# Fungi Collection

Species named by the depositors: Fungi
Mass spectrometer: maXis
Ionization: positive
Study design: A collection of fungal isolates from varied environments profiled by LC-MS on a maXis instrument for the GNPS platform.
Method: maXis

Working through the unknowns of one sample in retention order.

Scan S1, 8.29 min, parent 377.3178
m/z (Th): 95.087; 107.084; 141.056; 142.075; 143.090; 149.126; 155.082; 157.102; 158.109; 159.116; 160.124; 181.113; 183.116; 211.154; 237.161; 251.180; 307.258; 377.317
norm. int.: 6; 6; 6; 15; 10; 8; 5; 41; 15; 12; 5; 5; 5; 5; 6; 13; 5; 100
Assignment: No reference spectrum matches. Ranked ion formulas (unconfirmed): C23H41N2O2+ (score 0.13, explains 72%).

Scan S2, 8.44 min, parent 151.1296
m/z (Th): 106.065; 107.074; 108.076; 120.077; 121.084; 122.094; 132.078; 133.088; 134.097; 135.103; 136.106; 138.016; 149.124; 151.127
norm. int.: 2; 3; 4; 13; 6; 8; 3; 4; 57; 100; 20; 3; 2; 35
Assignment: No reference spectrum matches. No confident formula.

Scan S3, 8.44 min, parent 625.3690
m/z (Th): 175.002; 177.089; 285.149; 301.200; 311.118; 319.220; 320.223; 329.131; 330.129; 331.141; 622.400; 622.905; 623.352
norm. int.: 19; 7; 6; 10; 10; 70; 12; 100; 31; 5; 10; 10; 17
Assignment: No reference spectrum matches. Ranked ion formulas (unconfirmed): C30H58O11P+ (score 0.11, explains 89%).
